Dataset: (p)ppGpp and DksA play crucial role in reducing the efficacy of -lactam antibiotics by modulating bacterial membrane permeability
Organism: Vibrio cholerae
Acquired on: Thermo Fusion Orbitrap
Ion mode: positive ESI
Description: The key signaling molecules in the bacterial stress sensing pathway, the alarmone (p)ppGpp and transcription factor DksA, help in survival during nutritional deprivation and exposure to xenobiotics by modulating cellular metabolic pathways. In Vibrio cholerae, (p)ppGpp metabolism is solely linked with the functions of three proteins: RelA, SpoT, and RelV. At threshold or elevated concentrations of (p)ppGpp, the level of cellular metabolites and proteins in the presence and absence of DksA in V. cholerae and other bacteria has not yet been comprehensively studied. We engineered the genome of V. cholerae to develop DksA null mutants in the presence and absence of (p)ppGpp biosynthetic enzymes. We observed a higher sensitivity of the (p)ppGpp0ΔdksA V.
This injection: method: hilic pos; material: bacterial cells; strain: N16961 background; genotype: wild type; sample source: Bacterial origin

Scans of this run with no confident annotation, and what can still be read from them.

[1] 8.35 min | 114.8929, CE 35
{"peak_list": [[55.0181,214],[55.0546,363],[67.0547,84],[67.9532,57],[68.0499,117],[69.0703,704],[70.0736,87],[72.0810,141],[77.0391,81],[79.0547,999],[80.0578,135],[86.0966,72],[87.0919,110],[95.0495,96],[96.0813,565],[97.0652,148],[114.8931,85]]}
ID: Unassigned. The spectrum may be mixed.

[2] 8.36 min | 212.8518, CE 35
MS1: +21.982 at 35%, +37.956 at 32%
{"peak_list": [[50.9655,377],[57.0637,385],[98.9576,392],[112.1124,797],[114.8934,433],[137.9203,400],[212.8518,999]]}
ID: Likely inorganic or metal-containing ion. Estimated probability 0.65.

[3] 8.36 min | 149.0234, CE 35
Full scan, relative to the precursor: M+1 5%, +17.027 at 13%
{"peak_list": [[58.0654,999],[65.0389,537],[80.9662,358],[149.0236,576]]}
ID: Best ion formula, uncertain: C8H5O3+. Some main peaks are unassigned, so the spectrum may be mixed.

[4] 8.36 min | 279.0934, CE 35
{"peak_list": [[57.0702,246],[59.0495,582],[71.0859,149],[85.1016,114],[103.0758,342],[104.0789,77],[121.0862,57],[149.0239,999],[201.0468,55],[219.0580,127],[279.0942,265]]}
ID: Best ion formula, uncertain: C18H16OP+. Some main peaks are unassigned, so the spectrum may be mixed. The spectrum may be mixed.

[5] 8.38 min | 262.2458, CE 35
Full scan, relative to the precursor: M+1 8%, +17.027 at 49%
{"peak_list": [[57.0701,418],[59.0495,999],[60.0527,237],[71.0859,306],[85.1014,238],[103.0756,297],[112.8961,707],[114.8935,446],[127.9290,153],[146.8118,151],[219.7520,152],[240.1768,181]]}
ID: Likely formula C15H32O3 ([M+H]+, ion C15H33O3+). The selected precursor is its M+1 isotope peak. Estimated probability 0.90.

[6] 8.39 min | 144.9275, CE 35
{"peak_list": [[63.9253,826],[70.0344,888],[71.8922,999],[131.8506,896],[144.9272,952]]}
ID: Likely inorganic or metal-containing ion. Estimated probability 0.65.

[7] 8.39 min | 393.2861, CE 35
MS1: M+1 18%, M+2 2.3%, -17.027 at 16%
{"peak_list": [[57.0701,115,"C4H9+"],[112.8961,60],[176.8757,67],[209.1290,54,"C11H17N2O2+ (C10H20N2O lost)"],[275.1031,47],[292.2033,43,"C16H26N3O2+ (C5H11NO lost)"],[302.1872,62],[376.2609,999,"C21H34N3O3+ (NH3 lost)"]]}
ID: [M+NH4]+ of C21H33N3O3; a weak lead is CC(C)(C)C(=O)Nc1cc(NC(=O)C(C)(C)C)cc(NC(=O)C(C)(C)C)c1 or something close to it. Estimated probability 0.51.
Possible structures for C21H33N3O3 [M+NH4]+ (probability): CC(C)(C)C(=O)Nc1cc(NC(=O)C(C)(C)C)cc(NC(=O)C(C)(C)C)c1, p=43% | other, p=57%

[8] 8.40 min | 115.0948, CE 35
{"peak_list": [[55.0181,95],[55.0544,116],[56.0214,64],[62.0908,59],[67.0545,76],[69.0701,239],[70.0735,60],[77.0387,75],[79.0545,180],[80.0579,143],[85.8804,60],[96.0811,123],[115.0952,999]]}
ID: Tentatively Caprolactam, OC1=NCCCCC1 (C6H11NO, [M+H]+). The selected precursor is its M+1 isotope peak. Estimated probability 0.68. The spectrum may be mixed.

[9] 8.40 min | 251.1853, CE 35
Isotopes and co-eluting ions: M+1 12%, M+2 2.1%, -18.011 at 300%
{"peak_list": [[57.0338,241,"C3H5O+ (C9H22O4 lost)"],[59.0495,999,"C3H7O+ (C9H20O4 lost)"],[60.9882,50],[86.8952,52],[90.9043,53],[94.9298,68],[96.0628,47],[117.0911,87,"C6H13O2+ (C6H14O3 lost)"],[176.8756,154]]}
ID: Tentatively Tetrapropylene glycol, CC(O)COC(C)COC(C)COC(C)CO (C12H26O5, [M+H]+). Likely class: Organooxygen compounds. Estimated probability 0.53.
Possible structures for C12H26O5 [M+H]+ (probability): Tetrapropylene glycol, CC(O)COC(C)COC(C)COC(C)CO, p=53% | CC(O)COC(C)COCC(C)OCC(C)O, p=6% | 1-[2-[2-(2-hydroxypropoxy)propoxy]propoxy]propan-2-ol, CC(O)COCC(C)OCC(C)OCC(C)O, p=5% | CC(O)COCC(C)OC(C)COCC(C)O, p=5% | 3-[3-[3-(3-hydroxypropoxy)propoxy]propoxy]propan-1-ol, OCCCOCCCOCCCOCCCO, p=5% | other, p=26%

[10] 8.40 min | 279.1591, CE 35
{"peak_list": [[57.0702,248,"C4H9+"],[59.0495,363,"C3H7O+"],[60.0527,66],[71.0857,104,"C5H11+"],[85.1013,67,"C6H13+ (C10H10O4 lost)"],[103.0759,249,"C5H11O2+ (C11H12O2 lost)"],[104.0793,62],[121.0287,53,"C7H5O2+ (C9H18O2 lost)"],[149.0238,999,"C8H5O3+ (C8H18O lost)"],[201.0469,63],[219.0579,178]]}
ID: Likely formula C16H22O4 ([M+H]+, ion C16H23O4+). Likely class: Benzene and substituted derivatives. Estimated probability 0.80. The spectrum may be mixed.
Possible structures for C16H22O4 [M+H]+ (probability): Dibutyl phthalate, CCCCOC(=O)c1ccccc1C(=O)OCCCC, p=29% | Octyl hydrogen phthalate, CCCCCCCCOC(=O)c1ccccc1C(=O)O, p=7% | Diisobutyl phthalate, CC(C)COC(=O)c1ccccc1C(=O)OCC(C)C, p=7% | other, p=57%

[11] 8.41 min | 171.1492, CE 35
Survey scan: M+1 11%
{"peak_list": [[55.0545,176,"C4H7+ (C5H12N2O lost)"],[72.0448,999,"C3H6NO+ (C6H13N lost)"],[83.0859,197,"C6H11+ (C3H8N2O lost)"],[89.0713,639,"C3H9N2O+ (C6H10 lost)"],[94.9299,193],[96.9220,153],[112.8960,332],[171.1496,510,"precursor"]]}
ID: Tentatively 3-Cyclohexyl-1,1-dimethylurea, CN(C)C(=O)NC1CCCCC1 (C9H18N2O, [M+H]+). Estimated probability 0.60.
Possible structures for C9H18N2O [M+H]+ (probability): 3-Cyclohexyl-1,1-dimethylurea, CN(C)C(=O)NC1CCCCC1, p=60% | N,N,4,4,6-pentamethyl-5,6-dihydro-1,3-oxazin-2-amine, CC1CC(C)(C)N=C(N(C)C)O1, p=5% | other, p=35%

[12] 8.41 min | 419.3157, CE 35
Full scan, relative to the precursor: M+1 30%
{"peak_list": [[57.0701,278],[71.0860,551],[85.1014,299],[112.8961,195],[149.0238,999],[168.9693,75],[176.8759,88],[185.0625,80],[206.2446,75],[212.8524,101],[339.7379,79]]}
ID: Candidate ion formulas, none certain: C26H43O4+ (score 0.83, explains 57%). Top candidate: [M+H]+ of C26H42O4. If C26H43O4+: fragments: 149.0238 C8H5O3+, 85.1014 C6H13+, 71.0860 C5H11+, 57.0701 C4H9+. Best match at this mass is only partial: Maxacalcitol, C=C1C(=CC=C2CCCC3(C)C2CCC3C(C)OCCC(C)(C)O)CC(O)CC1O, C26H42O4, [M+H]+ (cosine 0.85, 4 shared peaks).

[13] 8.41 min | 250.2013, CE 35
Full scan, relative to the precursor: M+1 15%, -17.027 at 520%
{"peak_list": [[57.0338,999,"C3H5O+ (C9H23NO3 lost)"],[59.0495,314,"C3H7O+ (C9H21NO3 lost)"],[94.9300,74],[99.0807,92,"C6H11O+ (C6H17NO3 lost)"],[115.0759,70,"C6H11O2+ (C6H17NO2 lost)"],[157.1228,120,"C9H17O2+ (C3H11NO2 lost)"],[176.8759,182],[193.8521,45],[222.9210,44]]}
ID: Best ion formula, uncertain: C12H28NO4+. Estimated probability 0.67.
Possible structures for C12H24O4 [M+NH4]+ (probability): C=CCOCC(C)OCC(C)OCC(C)O, p=31% | 2-[2-(2-prop-2-enoxypropoxy)propoxy]propan-1-ol, C=CCOC(C)COC(C)COC(C)CO, p=5% | other, p=64%

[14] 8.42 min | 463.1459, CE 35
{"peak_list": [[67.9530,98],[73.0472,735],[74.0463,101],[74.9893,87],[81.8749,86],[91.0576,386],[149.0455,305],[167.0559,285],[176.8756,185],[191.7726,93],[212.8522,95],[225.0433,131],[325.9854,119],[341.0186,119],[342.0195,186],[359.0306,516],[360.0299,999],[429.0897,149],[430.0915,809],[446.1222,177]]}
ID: Likely siloxane background ion. Estimated probability 0.95.

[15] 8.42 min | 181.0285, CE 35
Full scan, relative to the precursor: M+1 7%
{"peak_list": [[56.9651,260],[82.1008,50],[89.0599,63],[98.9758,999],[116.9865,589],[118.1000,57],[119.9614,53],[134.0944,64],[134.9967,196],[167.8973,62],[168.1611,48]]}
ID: Likely inorganic or metal-containing ion. Estimated probability 0.80.
